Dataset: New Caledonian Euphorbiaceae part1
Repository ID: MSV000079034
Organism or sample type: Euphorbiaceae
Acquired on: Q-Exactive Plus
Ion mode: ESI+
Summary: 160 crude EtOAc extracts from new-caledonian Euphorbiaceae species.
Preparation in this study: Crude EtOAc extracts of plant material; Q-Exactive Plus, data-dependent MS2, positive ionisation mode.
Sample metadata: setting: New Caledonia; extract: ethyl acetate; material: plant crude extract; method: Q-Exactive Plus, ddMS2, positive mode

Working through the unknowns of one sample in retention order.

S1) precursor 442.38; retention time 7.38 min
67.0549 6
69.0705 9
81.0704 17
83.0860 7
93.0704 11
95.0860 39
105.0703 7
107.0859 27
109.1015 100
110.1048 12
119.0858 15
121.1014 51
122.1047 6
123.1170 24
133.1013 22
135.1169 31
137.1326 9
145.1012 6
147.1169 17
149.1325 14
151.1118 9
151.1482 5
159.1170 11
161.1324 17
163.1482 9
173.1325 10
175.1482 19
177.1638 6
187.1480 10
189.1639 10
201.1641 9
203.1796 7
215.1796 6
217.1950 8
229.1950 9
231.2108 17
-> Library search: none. Formula: undetermined. Low-mass fragments fit 173.1325 C13H17+, 163.1482 C12H19+, 161.1324 C12H17+, 159.1170 C12H15+, 151.1482 C11H19+, 151.1118 C10H15O+, 149.1325 C11H17+, 147.1169 C11H15+, 145.1012 C11H13+, 137.1326 C10H17+, 123.1170 C9H15+, 119.0858 C9H11+, 109.1015 C8H13+, 107.0859 C8H11+, 105.0703 C8H9+, 95.0860 C7H11+, 93.0704 C7H9+, 83.0860 C6H11+, 81.0704 C6H9+, 69.0705 C5H9+, 67.0549 C5H7+.

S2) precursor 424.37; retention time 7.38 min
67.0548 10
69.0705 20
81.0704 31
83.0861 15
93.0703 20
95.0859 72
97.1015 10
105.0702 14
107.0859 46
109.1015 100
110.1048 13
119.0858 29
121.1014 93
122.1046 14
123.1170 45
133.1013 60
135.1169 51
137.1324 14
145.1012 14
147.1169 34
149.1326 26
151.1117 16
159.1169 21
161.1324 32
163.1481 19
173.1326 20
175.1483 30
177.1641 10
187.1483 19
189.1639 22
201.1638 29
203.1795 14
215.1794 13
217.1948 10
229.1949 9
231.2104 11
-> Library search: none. Formula: undetermined. Low-mass fragments fit 173.1326 C13H17+, 163.1481 C12H19+, 161.1324 C12H17+, 159.1169 C12H15+, 151.1117 C10H15O+, 149.1326 C11H17+, 147.1169 C11H15+, 145.1012 C11H13+, 137.1324 C10H17+, 123.1170 C9H15+, 119.0858 C9H11+, 109.1015 C8H13+, 107.0859 C8H11+, 105.0702 C8H9+, 97.1015 C7H13+, 95.0859 C7H11+, 93.0703 C7H9+, 83.0861 C6H11+, 81.0704 C6H9+, 69.0705 C5H9+, 67.0548 C5H7+.

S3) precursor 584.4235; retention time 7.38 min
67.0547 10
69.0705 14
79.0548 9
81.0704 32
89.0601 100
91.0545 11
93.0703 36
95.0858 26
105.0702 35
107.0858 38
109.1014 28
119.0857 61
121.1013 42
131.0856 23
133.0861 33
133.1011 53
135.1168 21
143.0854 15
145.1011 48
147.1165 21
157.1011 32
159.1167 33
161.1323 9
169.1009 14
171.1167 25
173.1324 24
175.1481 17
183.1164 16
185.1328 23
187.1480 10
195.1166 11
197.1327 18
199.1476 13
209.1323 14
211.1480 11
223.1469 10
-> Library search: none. Formula: undetermined. Low-mass fragments fit 173.1324 C13H17+, 171.1167 C13H15+, 169.1009 C13H13+, 161.1323 C12H17+, 159.1167 C12H15+, 157.1011 C12H13+, 147.1165 C11H15+, 145.1011 C11H13+, 143.0854 C11H11+, 131.0856 C10H11+, 119.0857 C9H11+, 109.1014 C8H13+, 107.0858 C8H11+, 105.0702 C8H9+, 95.0858 C7H11+, 93.0703 C7H9+, 91.0545 C7H7+, 89.0601 C4H9O2+, 81.0704 C6H9+, 79.0548 C6H7+, 69.0705 C5H9+, 67.0547 C5H7+. Often a marker: 89.0601 (polyethylene glycol unit); isomers are possible.

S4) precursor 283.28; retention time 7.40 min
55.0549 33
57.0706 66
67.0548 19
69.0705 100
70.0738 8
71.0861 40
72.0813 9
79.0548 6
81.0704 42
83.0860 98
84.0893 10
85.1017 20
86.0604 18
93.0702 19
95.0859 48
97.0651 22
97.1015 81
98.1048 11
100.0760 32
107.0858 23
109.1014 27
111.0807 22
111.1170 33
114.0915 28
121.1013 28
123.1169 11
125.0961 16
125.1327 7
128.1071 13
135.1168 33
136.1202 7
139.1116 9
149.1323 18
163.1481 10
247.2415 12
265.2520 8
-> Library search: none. Formula: undetermined. Low-mass fragments fit 83.0860 C6H11+, 81.0704 C6H9+, 79.0548 C6H7+, 72.0813 C4H10N+, 71.0861 C5H11+, 69.0705 C5H9+, 67.0548 C5H7+.

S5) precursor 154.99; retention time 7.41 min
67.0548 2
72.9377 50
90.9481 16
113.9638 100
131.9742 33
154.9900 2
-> Reads as inorganic or metal-containing ion. Estimated probability 0.80.

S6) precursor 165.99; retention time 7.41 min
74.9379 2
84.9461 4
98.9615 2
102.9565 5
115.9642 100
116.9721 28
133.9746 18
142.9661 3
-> Reads as inorganic or metal-containing ion. Estimated probability 0.80.

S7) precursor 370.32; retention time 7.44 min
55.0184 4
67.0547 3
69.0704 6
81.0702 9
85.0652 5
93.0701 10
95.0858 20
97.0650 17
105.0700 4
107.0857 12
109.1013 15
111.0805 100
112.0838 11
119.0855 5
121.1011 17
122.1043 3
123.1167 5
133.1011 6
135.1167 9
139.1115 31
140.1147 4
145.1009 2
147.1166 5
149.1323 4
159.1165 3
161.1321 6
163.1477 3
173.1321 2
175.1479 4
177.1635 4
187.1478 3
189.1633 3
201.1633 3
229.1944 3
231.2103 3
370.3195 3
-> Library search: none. Formula: undetermined. Low-mass fragments fit 139.1115 C9H15O+, 123.1167 C9H15+, 111.0805 C7H11O+, 109.1013 C8H13+, 107.0857 C8H11+, 97.0650 C6H9O+, 95.0858 C7H11+, 93.0701 C7H9+, 85.0652 C5H9O+, 81.0702 C6H9+, 69.0704 C5H9+.

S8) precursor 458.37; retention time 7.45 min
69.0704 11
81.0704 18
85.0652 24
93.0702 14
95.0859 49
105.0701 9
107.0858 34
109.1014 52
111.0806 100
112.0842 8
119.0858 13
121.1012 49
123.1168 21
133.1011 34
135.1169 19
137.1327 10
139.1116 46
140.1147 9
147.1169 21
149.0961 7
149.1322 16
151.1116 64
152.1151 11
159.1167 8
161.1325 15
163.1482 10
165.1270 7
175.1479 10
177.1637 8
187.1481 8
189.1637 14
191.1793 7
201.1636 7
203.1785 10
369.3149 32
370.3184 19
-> Tentative composition C30H49O3+. The selected precursor is its M+1 isotope peak. Estimated probability 0.77.
